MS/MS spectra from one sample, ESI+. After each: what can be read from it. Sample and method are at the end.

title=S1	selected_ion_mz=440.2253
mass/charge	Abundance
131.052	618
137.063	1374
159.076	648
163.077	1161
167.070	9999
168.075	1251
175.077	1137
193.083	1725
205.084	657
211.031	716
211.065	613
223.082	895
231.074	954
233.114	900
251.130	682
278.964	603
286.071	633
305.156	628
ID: By mass alone: 159.076 C6H11N2O3+. No formula scored well. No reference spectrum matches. tR 233 s.

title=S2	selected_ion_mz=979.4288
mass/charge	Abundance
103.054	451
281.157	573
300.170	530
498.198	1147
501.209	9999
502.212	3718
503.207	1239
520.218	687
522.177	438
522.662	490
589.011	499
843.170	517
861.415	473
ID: Tentatively OCC1OC(OC(CCc2ccc(O)cc2)CC(O)CCc2ccc(O)cc2)C(O)C(O)C1O or a related isomer (C25H34O9, [2M+Na]+). This ion alone may not settle the call. tR 240 s.
Peaks: 281.157 = C12H25O7+; 103.054 = C8H7+

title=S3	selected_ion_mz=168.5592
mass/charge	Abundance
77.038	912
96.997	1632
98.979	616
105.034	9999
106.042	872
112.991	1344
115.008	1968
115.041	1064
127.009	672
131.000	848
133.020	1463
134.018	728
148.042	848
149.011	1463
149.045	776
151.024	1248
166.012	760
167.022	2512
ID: No formula scored well. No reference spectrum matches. tR 294 s.

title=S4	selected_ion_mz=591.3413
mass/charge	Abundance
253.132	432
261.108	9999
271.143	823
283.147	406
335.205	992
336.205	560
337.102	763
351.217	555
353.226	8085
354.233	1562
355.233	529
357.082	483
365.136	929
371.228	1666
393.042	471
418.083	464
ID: Candidate ion formulas, none certain: C35H47N2O6+ (81% of fragment height). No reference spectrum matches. tR 298 s.

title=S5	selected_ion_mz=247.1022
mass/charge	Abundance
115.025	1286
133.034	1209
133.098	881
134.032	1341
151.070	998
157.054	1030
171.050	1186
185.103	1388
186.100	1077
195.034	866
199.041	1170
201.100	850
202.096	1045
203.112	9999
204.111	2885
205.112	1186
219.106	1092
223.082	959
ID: Losses from the precursor: CO to 219.106, CO2 to 203.112. Candidate ion formulas, none certain: C8H15N4O5+ (46% of fragment height). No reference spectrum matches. tR 298 s.

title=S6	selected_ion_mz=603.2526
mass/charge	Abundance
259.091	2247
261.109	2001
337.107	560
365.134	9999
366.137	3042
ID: No formula scored well. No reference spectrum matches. tR 309 s.

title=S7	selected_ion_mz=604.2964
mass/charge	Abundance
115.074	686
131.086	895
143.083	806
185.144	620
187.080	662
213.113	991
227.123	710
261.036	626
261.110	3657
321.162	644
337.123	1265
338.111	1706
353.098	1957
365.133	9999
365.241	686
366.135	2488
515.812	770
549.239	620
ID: No formula scored well. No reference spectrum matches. tR 331 s.

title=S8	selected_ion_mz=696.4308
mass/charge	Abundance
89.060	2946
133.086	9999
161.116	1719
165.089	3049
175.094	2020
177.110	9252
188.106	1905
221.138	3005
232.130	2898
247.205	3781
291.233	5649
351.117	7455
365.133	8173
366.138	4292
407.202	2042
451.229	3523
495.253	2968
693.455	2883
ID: By mass alone: 133.086 C6H13O3+, 89.060 C4H9O2+. Often a marker: 133.086 (polyethylene glycol unit), 89.060 (polyethylene glycol unit); isomers are possible. No formula scored well. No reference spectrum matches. tR 406 s.

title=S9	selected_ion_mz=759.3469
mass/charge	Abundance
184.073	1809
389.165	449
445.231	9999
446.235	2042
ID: Candidate ion formulas, none certain: C42H51N2O11+ (96% of fragment height). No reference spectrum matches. tR 471 s.

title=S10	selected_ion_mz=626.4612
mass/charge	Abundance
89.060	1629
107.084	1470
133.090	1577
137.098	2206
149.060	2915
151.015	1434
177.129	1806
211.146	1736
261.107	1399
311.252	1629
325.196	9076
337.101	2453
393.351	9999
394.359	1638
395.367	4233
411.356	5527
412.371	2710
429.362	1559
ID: Ion formula probably C35H64NO8+. This scan alone may not settle the call. Some main peaks are unassigned, so the spectrum may be mixed. tR 496 s.

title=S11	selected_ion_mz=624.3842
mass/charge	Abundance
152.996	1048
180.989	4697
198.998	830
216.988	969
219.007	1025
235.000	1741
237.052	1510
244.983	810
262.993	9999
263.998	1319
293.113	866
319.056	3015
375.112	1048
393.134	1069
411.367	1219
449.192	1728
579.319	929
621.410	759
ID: Ion formula probably C30H59NO10P+. tR 515 s.
Peaks: 319.056 = C12H16O8P+; 293.113 = C12H22O6P+; 262.993 = C8H8O8P+; 244.983 = C8H6O7P+; 237.052 = C8H14O6P+; 235.000 = C7H8O7P+; 180.989 = C4H6O6P+

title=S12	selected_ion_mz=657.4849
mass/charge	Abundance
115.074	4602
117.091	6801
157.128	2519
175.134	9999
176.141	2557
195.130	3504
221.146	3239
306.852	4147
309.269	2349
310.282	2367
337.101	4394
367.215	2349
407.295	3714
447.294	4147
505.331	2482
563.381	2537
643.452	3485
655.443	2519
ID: By mass alone: 117.091 C6H13O2+. No formula scored well. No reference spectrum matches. tR 529 s.

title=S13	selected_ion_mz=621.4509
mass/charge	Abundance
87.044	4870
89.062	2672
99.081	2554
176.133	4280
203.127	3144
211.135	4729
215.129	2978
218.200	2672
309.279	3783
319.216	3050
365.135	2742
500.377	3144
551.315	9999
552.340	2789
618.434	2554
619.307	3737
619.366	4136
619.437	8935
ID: By mass alone: 87.044 C4H7O2+. No formula scored well. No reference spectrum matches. tR 533 s.

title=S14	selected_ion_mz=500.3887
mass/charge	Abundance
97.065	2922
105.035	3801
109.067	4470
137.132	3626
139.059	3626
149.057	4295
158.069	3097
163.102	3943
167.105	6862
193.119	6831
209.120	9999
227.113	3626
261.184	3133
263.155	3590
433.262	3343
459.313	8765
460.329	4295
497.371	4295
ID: By mass alone: 137.132 C10H17+, 97.065 C6H9O+. No formula scored well. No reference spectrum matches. tR 563 s.

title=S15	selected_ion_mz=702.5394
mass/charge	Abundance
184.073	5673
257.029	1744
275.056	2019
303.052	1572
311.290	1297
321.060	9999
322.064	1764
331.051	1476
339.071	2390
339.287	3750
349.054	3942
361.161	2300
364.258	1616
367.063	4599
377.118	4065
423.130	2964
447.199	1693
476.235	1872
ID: Ion formula probably C39H77NO7P+. This scan alone may not settle the call. tR 569 s.

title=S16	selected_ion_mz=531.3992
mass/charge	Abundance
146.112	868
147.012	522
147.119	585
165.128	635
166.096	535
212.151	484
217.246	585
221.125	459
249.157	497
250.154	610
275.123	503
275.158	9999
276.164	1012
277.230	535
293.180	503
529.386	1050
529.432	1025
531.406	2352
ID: By mass alone: 166.096 C8H12N3O+, 165.128 C11H17O+. No formula scored well. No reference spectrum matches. tR 615 s.

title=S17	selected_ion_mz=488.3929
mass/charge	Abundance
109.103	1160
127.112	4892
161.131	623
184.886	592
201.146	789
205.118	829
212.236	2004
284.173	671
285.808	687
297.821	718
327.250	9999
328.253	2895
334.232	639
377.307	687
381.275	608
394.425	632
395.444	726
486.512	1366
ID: Ion formula probably C27H54NO6+. This ion alone may not settle the call. tR 621 s.

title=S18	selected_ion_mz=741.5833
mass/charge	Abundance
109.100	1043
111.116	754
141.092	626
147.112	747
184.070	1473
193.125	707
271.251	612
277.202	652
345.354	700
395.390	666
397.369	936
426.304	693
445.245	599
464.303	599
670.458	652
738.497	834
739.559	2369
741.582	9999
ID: Ion formula probably C40H83N2NaO6P+. This ion alone may not settle the call. tR 627 s.

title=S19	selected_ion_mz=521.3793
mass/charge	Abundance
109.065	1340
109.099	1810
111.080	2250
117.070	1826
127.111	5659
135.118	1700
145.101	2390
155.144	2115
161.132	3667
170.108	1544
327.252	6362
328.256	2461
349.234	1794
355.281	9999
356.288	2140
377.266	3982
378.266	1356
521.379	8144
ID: Ion formula probably C29H54NaO6+. Likely class: Glycerolipids. tR 654 s.
Peaks: 521.379 = C29H54NaO6+ precursor; 377.266 = C21H38NaO4+ (loss of C8H16O2); 355.281 = C19H40NaO4+ (loss of C10H14O2); 349.234 = C19H34NaO4+ (loss of C10H20O2); 327.252 = C19H35O4+ (loss of C10H19NaO2); 170.108 = C13H14+•; 161.132 = C12H17+; 145.101 = C11H13+; 127.111 = C8H15O+; 117.070 = C9H9+; 111.080 = C7H11O+; 109.065 = C7H9O+

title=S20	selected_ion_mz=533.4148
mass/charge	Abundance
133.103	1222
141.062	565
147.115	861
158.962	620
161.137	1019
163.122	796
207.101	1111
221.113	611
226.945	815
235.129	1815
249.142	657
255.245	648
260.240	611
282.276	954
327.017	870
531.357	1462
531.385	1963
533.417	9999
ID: Ion formula probably C31H58NaO5+. This ion alone may not settle the call. tR 665 s.

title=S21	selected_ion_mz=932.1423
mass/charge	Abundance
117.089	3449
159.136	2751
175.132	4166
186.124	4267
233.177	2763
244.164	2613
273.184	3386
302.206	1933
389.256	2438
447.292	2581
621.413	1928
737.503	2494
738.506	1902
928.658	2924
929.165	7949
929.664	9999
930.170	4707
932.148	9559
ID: No formula scored well. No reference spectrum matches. tR 671 s.

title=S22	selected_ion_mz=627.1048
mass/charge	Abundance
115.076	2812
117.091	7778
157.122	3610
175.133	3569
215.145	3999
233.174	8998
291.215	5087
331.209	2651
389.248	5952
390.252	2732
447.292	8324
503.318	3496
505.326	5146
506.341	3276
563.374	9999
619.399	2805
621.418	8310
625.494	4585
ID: By mass alone: 157.122 C9H17O2+, 117.091 C6H13O2+. No formula scored well. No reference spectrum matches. tR 675 s.

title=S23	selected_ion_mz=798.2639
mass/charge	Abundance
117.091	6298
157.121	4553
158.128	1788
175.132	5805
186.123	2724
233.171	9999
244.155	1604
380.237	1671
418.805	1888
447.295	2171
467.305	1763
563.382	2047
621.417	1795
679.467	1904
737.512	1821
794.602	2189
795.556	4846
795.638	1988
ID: By mass alone: 158.128 C7H16N3O+, 117.091 C6H13O2+. No formula scored well. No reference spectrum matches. tR 714 s.

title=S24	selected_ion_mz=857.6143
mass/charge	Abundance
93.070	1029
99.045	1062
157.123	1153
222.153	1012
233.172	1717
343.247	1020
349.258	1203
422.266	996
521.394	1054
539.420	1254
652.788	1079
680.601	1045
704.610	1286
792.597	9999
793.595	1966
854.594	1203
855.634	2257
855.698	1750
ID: By mass alone: 93.070 C7H9+. No formula scored well. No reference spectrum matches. tR 716 s.

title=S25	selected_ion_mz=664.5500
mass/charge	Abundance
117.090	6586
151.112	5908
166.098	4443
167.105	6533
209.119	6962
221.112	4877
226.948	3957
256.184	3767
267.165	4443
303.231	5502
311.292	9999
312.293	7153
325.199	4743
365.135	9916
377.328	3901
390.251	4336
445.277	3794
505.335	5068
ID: Ion formula probably C40H74NO6+. tR 717 s.

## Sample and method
Organism: Homo sapiens
Mass spectrometer: maXis
Study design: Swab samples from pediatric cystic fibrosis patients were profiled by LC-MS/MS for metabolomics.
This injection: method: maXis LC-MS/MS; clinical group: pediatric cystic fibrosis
Data set: Pediatric CF samples
